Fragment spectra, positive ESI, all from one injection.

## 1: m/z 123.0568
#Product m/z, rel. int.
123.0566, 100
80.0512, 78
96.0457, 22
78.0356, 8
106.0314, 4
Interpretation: Neutral losses: HCN to 96.0457, HNCO to 80.0512. Fragments with one fitting formula: 96.0457 C5H6NO+, 80.0512 C5H6N+. It comes off at 112 s.

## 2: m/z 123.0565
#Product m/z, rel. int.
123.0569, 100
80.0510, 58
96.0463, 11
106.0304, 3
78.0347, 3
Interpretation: Neutral losses: HCN to 96.0463, HNCO to 80.0510. Tentative formulas, best first: C6H7N2O+, score 0.73. If right, neutral C6H6N2O, [M+H]+. Under C6H7N2O+: main product ions: 106.0304 C6H4NO+, 80.0510 C5H6N+, 78.0347 C5H4N+. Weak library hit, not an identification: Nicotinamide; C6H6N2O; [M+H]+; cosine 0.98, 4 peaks. It comes off at 113 s.

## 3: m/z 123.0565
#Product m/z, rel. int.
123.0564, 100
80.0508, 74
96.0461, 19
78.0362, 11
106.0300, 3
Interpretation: Neutral losses: HCN to 96.0461, HNCO to 80.0508, CH3NO to 78.0362. Tentative formulas, best first: C6H7N2O+, score 0.70. If right, neutral C6H6N2O, [M+H]+. Under C6H7N2O+: peaks explained: 106.0300 C6H4NO+, 96.0461 C5H6NO+, 80.0508 C5H6N+. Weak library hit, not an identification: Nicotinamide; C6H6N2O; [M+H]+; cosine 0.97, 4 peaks. It comes off at 114 s.

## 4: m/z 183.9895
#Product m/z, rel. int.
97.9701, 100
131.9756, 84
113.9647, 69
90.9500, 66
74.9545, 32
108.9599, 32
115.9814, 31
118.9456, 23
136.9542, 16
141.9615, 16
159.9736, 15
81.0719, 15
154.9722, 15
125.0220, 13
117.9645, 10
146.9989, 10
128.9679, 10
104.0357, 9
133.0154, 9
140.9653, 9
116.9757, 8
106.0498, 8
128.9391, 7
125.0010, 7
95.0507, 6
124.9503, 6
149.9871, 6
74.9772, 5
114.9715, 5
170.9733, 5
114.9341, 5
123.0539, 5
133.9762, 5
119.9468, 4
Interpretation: Likely inorganic or metal-containing ion. Estimated probability 0.80. It comes off at 117 s.

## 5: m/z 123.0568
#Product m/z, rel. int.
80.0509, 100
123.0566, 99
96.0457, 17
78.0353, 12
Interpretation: Neutral losses: HCN to 96.0457, HNCO to 80.0509, CH3NO to 78.0353. Fragments with one fitting formula: 96.0457 C5H6NO+, 80.0509 C5H6N+. It comes off at 118 s.

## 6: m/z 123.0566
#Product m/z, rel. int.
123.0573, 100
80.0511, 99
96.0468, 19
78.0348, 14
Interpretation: Neutral losses: HCN to 96.0468, HNCO to 80.0511, CH3NO to 78.0348. Fragments with one fitting formula: 80.0511 C5H6N+, 78.0348 C5H4N+. Tentative formulas, best first: C6H7N2O+, score 0.44. It comes off at 119 s.

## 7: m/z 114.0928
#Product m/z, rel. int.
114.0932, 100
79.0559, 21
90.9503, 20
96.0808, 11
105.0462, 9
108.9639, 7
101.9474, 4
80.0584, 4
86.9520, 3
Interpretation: Neutral losses: H2O + NH3 to 79.0559. It comes off at 119 s.

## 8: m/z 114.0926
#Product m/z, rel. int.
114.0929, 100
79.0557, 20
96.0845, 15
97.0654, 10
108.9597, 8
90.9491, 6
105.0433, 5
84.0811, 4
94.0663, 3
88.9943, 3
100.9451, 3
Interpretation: Ion formula probably C6H12NO+. A better scan would help confirm this. It comes off at 120 s.

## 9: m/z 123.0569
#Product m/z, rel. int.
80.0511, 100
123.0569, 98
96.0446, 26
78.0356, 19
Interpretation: Neutral losses: HNCO to 80.0511, CH3NO to 78.0356. Fragments with one fitting formula: 80.0511 C5H6N+. It comes off at 121 s.

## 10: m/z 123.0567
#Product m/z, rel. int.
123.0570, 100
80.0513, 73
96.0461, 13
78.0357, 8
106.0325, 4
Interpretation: Neutral losses: HCN to 96.0461, HNCO to 80.0513, CH3NO to 78.0357. Fragments with one fitting formula: 96.0461 C5H6NO+. It comes off at 123 s.

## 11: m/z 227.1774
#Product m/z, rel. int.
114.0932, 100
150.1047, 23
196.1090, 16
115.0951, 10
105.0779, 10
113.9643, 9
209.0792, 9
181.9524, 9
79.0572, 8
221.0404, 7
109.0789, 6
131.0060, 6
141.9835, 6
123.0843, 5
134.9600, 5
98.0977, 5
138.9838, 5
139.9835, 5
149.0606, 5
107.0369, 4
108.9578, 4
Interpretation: Ion formula probably C12H23N2O2+. A better scan would help confirm this. Much of the strong signal is not assigned to this ion. It comes off at 125 s.

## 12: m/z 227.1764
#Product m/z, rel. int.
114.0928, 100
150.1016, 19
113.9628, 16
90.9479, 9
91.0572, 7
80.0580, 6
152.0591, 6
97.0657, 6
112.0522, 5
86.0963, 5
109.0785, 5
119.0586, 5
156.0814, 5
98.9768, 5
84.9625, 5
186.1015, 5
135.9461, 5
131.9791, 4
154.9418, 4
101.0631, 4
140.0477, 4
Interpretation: Ion formula probably C12H23N2O2+. A better scan would help confirm this. Estimated probability 0.81. It comes off at 126 s.
Annotated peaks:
114.0928 = C6H12NO+
97.0657 = C6H9O+
86.0963 = C5H12N+

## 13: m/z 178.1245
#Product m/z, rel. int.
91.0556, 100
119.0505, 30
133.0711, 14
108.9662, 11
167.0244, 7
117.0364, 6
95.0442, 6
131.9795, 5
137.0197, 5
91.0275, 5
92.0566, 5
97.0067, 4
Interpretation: Composition C11H16NO+; not identified further. A better scan would help confirm this. Estimated probability 0.96. It comes off at 128 s.
Chance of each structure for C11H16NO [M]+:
trimethyl(phenacyl)azanium, C[N+](C)(C)CC(=O)c1ccccc1: 0.17
(2-formylphenyl)methyl-trimethylazanium, C[N+](C)(C)Cc1ccccc1C=O: 0.04
[(E)-2-(4-hydroxyphenyl)ethenyl]-trimethylazanium, C[N+](C)(C)C=Cc1ccc(O)cc1: 0.04
other: 0.75
Annotated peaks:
119.0505 = C8H7O+
91.0556 = C7H7+

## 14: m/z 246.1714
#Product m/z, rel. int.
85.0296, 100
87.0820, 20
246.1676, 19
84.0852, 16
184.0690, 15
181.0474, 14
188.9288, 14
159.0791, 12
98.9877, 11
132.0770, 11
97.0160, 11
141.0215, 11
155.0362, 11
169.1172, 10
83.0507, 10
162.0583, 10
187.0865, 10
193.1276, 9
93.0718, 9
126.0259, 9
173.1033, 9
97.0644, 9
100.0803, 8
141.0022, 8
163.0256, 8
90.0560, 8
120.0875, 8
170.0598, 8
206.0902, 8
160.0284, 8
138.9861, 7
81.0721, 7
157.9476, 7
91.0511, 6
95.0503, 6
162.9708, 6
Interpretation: Ion formula probably C12H24NO4+. Estimated probability 0.55. It comes off at 130 s.
Annotated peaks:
246.1676 = C12H24NO4+ (precursor)
97.0644 = C6H9O+
95.0503 = C6H7O+
90.0560 = C3H8NO2+
87.0820 = C5H11O+
85.0296 = C4H5O2+
83.0507 = C5H7O+

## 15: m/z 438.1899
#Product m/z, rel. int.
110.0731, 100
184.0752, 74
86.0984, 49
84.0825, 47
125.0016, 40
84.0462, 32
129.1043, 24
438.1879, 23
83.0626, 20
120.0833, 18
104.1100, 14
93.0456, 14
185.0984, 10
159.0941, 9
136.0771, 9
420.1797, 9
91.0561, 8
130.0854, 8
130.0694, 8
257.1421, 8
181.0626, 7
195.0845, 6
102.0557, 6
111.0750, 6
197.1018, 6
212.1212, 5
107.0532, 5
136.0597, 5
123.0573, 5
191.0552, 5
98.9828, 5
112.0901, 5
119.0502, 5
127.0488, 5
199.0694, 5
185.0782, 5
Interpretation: Tentatively the lipid LPC 10:3;O2 (C18H32NO9P, [M+H]+). Estimated probability 0.55. It comes off at 130 s.
Annotated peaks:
438.1879 = C18H33NO9P+ (precursor)
420.1797 = C18H31NO8P+
197.1018 = C7H17O6+
195.0845 = C7H15O6+
191.0552 = C7H11O6+
181.0626 = C6H14O4P+
136.0771 = C8H10NO+
136.0597 = C4H10NO4+
130.0854 = C6H12NO2+
125.0016 = C2H6O4P+
119.0502 = C8H7O+
102.0557 = C4H8NO2+
98.9828 = H4O4P+
84.0825 = C5H10N+

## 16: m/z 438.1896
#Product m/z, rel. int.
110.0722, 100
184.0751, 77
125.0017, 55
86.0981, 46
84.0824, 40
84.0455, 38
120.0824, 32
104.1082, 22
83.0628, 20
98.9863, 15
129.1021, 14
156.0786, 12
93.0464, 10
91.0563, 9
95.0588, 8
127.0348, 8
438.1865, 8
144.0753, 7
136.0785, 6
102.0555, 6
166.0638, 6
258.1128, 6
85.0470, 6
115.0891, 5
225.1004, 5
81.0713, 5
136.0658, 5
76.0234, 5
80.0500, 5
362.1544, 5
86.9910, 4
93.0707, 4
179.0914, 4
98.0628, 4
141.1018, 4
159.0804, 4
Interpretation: Tentatively the lipid LPC 10:3;O2 (C18H32NO9P, [M+H]+). Estimated probability 0.56. It comes off at 131 s.
Annotated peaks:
438.1865 = C18H33NO9P+ (precursor)
362.1544 = C12H29NO9P+
179.0914 = C7H15O5+
159.0804 = C11H11O+
156.0786 = C4H15NO3P+
120.0824 = C8H10N+
104.1082 = C5H14NO+
102.0555 = C4H8NO2+
93.0707 = C7H9+
86.0981 = C5H12N+
84.0824 = C5H10N+
84.0455 = C4H6NO+
81.0713 = C6H9+
80.0500 = C5H6N+

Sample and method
Sample origin: Mus musculus
Mass spectrometer: maXis
Run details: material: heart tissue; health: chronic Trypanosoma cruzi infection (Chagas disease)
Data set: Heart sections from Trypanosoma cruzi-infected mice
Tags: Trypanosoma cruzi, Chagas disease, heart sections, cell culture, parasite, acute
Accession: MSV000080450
